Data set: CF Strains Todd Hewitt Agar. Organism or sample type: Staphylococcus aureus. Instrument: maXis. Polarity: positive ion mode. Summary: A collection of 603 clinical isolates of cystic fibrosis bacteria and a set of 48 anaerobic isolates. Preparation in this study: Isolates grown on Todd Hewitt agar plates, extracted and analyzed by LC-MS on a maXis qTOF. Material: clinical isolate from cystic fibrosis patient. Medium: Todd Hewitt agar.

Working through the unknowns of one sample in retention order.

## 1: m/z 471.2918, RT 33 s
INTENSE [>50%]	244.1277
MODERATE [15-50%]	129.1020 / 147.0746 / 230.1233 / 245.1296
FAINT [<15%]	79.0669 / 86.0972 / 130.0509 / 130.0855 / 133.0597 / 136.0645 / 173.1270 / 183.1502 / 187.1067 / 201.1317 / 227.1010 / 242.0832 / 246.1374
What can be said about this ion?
Likely formula C21H38N6O6 ([M+H]+, ion C21H39N6O6+). A better scan would help confirm this.
Annotated peaks: m/z 244.1277 C10H18N3O4+ | m/z 230.1233 C8H16N5O3+ | m/z 227.1010 C10H15N2O4+ | m/z 187.1067 C8H15N2O3+ | m/z 173.1270 C8H17N2O2+ | m/z 133.0597 C4H9N2O3+ | m/z 130.0855 C6H12NO2+ | m/z 129.1020 C6H13N2O+ | m/z 86.0972 C5H12N+
Chance of each structure for C21H38N6O6 [M+H]+: CC(C)C(NC(=O)C(N)CCCCN)C(=O)N1CCCC1C(=O)NC(CCC(N)=O)C(=O)O (in silico), p=14% | something else, p=86%

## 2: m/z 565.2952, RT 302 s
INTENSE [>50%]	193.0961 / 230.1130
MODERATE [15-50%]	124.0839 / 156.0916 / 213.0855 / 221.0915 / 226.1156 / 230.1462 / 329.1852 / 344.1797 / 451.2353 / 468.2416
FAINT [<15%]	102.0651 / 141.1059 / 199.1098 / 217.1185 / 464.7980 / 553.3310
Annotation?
By mass alone: 102.0651 C3H8N3O+. Formula: undetermined. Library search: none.

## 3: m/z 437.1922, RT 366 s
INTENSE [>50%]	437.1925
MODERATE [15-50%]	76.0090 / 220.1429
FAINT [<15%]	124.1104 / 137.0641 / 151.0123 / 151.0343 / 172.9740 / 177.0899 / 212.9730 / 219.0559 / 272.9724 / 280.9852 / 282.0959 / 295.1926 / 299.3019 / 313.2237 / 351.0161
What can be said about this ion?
Best ion formula, uncertain: C24H30NaO6+. This ion alone may not settle the call. Much of the strong signal is not assigned to this ion.

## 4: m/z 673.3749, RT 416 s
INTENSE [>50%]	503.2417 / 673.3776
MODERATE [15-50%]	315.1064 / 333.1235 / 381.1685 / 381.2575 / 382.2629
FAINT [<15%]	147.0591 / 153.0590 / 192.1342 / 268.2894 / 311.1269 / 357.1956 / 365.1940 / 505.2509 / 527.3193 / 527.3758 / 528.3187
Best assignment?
[M+Na]+ of C32H58O13; a weak lead is Rha-Rha-C10-C10, CCCCCCCC(CC(=O)O)OC(=O)CC(CCCCCCC)OC1OC(C)C(O)C(O)C1OC1OC(C)C(O)C(O)C1O or something close to it. Class: Fatty Acyls. A better scan would help confirm this.
Annotated peaks: m/z 673.3776 C32H58NaO13+ (precursor) | m/z 527.3758 C26H55O10+ (loss of C6H3NaO3) | m/z 503.2417 C22H40NaO11+ (loss of C10H18O2) | m/z 381.2575 C20H38NaO5+
Chance of each structure for C32H58O13 [M+Na]+: Rha-Rha-C10-C10, CCCCCCCC(CC(=O)O)OC(=O)CC(CCCCCCC)OC1OC(C)C(O)C(O)C1OC1OC(C)C(O)C(O)C1O, p=61% | CCCCCCCC(CC(=O)O)OC(=O)CC(CCCCCCC)OC1OC(C)C(O)C(OC2OC(C)C(O)C(O)C2O)C1O, p=5% | CCCCCCCC(CC(=O)O)OC(=O)CC(CCCCCCC)OC1(OC2OC(C)C(O)C(O)C2O)COC(C)C(O)C1O, p=5% | CCCCCC(C)C(CC(=O)O)OC(=O)CC(OC1OC(C)C(O)C(O)C1OC1OC(C)C(O)C(O)C1O)C(C)CCCCC, p=4% | something else, p=25%

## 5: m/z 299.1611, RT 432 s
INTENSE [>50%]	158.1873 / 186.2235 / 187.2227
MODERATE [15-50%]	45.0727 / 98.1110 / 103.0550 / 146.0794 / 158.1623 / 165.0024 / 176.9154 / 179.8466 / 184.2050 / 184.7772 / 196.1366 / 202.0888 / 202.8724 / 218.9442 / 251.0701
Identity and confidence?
By mass alone: 103.0550 C8H7+. Formula: undetermined. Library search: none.

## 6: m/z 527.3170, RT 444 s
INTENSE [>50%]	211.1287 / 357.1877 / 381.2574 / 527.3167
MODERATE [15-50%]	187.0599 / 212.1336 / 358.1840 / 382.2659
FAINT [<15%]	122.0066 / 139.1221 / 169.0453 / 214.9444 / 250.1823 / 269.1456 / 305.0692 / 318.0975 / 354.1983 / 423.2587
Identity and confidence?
Composition C26H48NaO9+; not identified further. A better scan would help confirm this.

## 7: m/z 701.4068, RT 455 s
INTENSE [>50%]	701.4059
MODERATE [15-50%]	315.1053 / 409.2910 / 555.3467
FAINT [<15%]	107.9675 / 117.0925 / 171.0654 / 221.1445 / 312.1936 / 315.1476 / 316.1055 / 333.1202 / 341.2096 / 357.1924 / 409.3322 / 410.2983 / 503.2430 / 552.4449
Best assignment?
Best ion formula, uncertain: C34H62NaO13+. Class: Fatty Acyls.
Annotated peaks: m/z 701.4059 C34H62NaO13+ (precursor) | m/z 555.3467 C28H52NaO9+ (loss of C6H10O4) | m/z 409.3322 C25H45O4+ | m/z 357.1924 C18H29O7+ | m/z 171.0654 C8H11O4+
Chance of each structure for C34H62O13 [M+Na]+: CCCCCCCCCC(CC(=O)O)OC(=O)CC(CCCCCCC)OC1OC(C)C(O)C(O)C1OC1OC(C)C(O)C(O)C1O, p=8% | CCCCCCCCC(CC(=O)O)OC(=O)CC(CCCCCCCC)OC1OC(C)C(O)C(O)C1OC1OC(C)C(O)C(O)C1O, p=7% | CCCCCCCC(C)(CC(=O)O)OC(=O)CC(C)(CCCCCCC)OC1OC(C)C(O)C(O)C1OC1OC(C)C(O)C(O)C1O, p=5% | CCCCCCCCCC(CC(=O)OC(CCCCCCC)CC(=O)O)OC1OC(C)C(O)C(O)C1OC1OC(C)C(O)C(O)C1O, p=5% | something else, p=75%

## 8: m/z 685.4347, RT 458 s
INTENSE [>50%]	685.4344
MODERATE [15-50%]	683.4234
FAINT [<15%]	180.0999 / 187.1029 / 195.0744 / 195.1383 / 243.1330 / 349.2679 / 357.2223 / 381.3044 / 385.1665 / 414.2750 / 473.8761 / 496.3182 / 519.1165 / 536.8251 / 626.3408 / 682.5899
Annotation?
Composition C42H63NaO4P+; not identified further. This ion alone may not settle the call.

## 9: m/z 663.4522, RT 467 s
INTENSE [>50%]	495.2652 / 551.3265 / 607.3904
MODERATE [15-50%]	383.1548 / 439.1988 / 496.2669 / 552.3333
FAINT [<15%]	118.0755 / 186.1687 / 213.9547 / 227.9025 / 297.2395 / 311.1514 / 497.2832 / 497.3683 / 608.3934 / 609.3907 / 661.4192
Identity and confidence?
Likely formula C42H63O4P ([M+H]+, ion C42H64O4P+). Class: Organic phosphoric acids and derivatives.
Annotated peaks: m/z 607.3904 C38H56O4P+ (loss of C4H8) | m/z 551.3265 C34H48O4P+ (loss of C8H16) | m/z 497.2832 C30H42O4P+ (loss of C12H22) | m/z 495.2652 C30H40O4P+ (loss of C12H24) | m/z 439.1988 C26H32O4P+
Chance of each structure for C42H63O4P [M+H]+: Tris(2,4-di-tert-butylphenyl)phosphate, CC(C)(C)c1ccc(OP(=O)(Oc2ccc(C(C)(C)C)cc2C(C)(C)C)Oc2ccc(C(C)(C)C)cc2C(C)(C)C)c(C(C)(C)C)c1, p=43% | tris(2,6-ditert-butylphenyl) phosphate, CC(C)(C)c1cccc(C(C)(C)C)c1OP(=O)(Oc1c(C(C)(C)C)cccc1C(C)(C)C)Oc1c(C(C)(C)C)cccc1C(C)(C)C, p=5% | something else, p=52%

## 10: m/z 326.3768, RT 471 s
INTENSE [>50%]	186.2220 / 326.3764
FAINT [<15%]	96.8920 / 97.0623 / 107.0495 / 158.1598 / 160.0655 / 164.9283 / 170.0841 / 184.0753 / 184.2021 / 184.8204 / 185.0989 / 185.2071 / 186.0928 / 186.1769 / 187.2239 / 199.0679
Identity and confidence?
[M]+ of C22H48N; a weak lead is Didecyl-dimethylammonium, CCCCCCCCCC[N+](C)(C)CCCCCCCCCC or something close to it.

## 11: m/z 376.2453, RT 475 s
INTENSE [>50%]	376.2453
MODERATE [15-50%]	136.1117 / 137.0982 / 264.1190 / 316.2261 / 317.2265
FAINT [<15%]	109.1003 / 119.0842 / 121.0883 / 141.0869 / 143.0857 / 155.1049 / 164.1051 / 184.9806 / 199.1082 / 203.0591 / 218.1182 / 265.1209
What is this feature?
By mass alone: 143.0857 C11H11+, 136.1117 C9H14N+. Formula: undetermined. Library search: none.

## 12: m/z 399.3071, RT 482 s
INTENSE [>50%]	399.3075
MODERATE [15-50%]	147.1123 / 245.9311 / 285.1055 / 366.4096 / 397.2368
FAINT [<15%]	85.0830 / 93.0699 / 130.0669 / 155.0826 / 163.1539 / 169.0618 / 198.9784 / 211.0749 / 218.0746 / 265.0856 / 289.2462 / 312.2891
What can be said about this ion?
By mass alone: 163.1539 C6H19N4O+, 93.0699 C7H9+. Formula: undetermined. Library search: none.

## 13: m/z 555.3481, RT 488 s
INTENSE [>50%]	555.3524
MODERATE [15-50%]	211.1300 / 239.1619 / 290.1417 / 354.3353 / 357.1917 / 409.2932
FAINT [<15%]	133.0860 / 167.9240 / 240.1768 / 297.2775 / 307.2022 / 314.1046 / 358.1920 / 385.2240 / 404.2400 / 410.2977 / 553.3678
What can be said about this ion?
Best ion formula, uncertain: C28H52NaO9+. A better scan would help confirm this.

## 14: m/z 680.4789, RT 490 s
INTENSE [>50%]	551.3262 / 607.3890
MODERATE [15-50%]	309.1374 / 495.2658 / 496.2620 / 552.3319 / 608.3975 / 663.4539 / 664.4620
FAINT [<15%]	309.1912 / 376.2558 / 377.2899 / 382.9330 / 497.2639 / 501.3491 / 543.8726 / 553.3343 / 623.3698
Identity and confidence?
Best ion formula, uncertain: C42H67NO4P+.
Annotated peaks: m/z 663.4539 C42H64O4P+ (loss of NH3) | m/z 607.3890 C38H56O4P+ (loss of C4H11N) | m/z 551.3262 C34H48O4P+ (loss of C8H19N) | m/z 501.3491 C31H50O3P+ (loss of C11H17NO) | m/z 496.2620 C29H39NO4P+ (loss of C13H28) | m/z 495.2658 C30H40O4P+ (loss of C12H27N)

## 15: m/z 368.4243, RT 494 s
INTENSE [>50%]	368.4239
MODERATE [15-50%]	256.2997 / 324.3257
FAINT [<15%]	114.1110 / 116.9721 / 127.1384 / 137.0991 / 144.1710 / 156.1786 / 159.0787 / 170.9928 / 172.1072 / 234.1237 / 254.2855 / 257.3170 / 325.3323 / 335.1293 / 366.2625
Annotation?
Likely formula C25H54N ([M]+, ion C25H54N+).
